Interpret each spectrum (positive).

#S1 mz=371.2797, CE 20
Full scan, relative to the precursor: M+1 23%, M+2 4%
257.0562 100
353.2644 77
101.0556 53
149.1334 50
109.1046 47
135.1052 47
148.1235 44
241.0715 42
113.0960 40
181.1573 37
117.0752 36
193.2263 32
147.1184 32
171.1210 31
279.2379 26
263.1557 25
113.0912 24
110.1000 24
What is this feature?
Ion formula probably C21H39O5+. Some main peaks are unassigned, so the spectrum may be mixed. RT = 43 s

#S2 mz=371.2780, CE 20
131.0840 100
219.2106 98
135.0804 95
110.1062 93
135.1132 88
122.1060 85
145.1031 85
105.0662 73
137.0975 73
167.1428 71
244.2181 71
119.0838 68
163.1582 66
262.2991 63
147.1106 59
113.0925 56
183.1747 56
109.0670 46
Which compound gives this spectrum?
Ion formula probably C21H39O5+. Some main peaks are unassigned, so the spectrum may be mixed. RT = 39 s

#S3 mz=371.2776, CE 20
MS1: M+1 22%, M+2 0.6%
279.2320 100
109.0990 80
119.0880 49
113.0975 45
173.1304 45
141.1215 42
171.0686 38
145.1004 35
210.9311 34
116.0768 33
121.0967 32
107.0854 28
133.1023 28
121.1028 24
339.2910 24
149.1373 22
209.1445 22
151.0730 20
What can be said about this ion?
Ion formula probably C21H39O5+. Some main peaks are unassigned, so the spectrum may be mixed. RT = 44 s

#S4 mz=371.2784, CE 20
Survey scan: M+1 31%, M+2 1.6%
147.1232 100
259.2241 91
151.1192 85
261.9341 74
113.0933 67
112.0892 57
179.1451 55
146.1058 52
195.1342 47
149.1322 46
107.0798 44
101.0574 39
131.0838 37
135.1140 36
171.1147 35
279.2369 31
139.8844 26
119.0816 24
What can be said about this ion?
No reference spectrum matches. Formula: undetermined. By mass alone: 149.1322 C11H17+, 147.1232 C5H15N4O+. RT = 41 s

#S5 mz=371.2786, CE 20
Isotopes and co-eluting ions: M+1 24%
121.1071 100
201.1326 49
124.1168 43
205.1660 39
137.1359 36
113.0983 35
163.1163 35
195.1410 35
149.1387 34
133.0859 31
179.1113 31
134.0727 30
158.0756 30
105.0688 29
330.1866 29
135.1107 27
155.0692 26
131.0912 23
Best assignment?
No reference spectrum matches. Formula: undetermined. By mass alone: 149.1387 C5H17N4O+. RT = 47 s

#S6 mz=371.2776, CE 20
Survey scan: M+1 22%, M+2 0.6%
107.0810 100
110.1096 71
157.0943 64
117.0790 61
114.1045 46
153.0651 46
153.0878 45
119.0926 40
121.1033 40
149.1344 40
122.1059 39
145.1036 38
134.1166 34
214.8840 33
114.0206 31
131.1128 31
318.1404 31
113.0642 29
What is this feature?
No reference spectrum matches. Formula: undetermined. By mass alone: 134.1166 C6H16NO2+, 107.0810 C3H11N2O2+. RT = 43 s

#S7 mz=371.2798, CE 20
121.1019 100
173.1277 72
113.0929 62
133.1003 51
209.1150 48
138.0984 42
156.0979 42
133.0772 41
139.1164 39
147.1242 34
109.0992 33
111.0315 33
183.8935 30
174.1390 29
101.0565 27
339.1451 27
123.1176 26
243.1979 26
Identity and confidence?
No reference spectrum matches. Formula: undetermined. By mass alone: 147.1242 C5H15N4O+, 123.1176 C9H15+, 121.1019 C9H13+. RT = 42 s

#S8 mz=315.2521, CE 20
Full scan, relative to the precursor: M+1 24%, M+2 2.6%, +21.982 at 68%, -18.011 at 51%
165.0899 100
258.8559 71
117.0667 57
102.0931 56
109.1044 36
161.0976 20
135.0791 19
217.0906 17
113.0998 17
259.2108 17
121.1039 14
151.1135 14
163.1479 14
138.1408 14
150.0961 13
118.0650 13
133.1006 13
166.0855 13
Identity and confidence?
Ion formula probably C18H35O4+. This scan alone may not settle the call. Some main peaks are unassigned, so the spectrum may be mixed. RT = 57 s

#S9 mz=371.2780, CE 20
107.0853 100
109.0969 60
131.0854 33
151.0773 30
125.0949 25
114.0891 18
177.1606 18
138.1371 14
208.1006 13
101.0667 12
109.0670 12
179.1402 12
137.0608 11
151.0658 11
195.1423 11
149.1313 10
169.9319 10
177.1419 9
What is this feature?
Ion formula probably C21H39O5+. This spectrum alone may not be enough to confirm it. RT = 39 s

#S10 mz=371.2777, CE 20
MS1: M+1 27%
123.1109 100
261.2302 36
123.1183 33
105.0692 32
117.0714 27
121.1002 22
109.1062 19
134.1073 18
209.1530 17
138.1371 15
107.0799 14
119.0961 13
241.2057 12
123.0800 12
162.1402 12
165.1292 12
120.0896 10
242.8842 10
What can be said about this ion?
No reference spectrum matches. Formula: undetermined. RT = 45 s

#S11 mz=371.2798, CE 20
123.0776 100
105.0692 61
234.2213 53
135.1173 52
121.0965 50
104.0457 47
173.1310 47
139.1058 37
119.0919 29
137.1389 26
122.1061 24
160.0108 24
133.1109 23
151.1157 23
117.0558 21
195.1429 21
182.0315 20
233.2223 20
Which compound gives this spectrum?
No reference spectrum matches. Formula: undetermined. By mass alone: 135.1173 C10H15+, 121.0965 C4H13N2O2+. RT = 42 s

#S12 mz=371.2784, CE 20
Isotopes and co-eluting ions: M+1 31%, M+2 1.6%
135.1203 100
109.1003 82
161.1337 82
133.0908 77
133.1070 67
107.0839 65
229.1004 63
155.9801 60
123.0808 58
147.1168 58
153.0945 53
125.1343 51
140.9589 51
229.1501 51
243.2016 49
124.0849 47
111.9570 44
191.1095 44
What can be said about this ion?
Ion formula probably C21H39O5+. This spectrum alone may not be enough to confirm it. Some main peaks are unassigned, so the spectrum may be mixed. RT = 41 s

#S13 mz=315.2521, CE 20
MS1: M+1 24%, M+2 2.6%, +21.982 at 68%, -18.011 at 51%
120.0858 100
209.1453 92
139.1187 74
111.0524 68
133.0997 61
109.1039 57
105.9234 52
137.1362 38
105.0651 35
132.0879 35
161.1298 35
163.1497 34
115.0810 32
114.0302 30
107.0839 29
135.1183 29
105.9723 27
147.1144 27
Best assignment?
Ion formula probably C18H35O4+. This scan alone may not settle the call. Some main peaks are unassigned, so the spectrum may be mixed. RT = 57 s

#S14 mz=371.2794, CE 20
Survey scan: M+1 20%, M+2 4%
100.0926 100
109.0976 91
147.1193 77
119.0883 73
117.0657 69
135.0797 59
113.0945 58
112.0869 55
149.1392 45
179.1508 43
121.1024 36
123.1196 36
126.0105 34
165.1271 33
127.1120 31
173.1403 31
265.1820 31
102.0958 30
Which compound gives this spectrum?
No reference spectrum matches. Formula: undetermined. By mass alone: 149.1392 C5H17N4O+, 121.1024 C9H13+. RT = 40 s

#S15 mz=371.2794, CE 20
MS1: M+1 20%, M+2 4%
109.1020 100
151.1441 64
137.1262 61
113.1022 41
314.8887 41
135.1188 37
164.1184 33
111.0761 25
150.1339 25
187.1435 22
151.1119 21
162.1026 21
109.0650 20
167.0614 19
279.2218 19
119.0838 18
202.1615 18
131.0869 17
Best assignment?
Ion formula probably C21H39O5+. Some main peaks are unassigned, so the spectrum may be mixed. RT = 40 s

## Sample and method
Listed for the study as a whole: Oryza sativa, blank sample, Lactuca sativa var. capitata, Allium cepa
Instrument: Waters Xevo G2 Q-Tof
Sample: cultivar: Rokujo oomugi; organism: Hordeum vulgare; tissue: seed
Project: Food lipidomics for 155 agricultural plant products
